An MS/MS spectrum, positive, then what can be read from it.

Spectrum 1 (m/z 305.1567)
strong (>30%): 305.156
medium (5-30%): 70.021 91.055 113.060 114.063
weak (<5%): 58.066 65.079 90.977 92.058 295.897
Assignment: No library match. No formula scored well. Fragments with one fitting formula: 113.060 C6H9O2+, 91.055 C7H7+, 58.066 C3H8N+. Often a marker: 91.055 (benzyl or tropylium); isomers are possible. Retention 10.0 min.

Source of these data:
Acquired on: Q Exactive
Run type: blank
Method: polar C18, positive mode, Q Exactive
Project: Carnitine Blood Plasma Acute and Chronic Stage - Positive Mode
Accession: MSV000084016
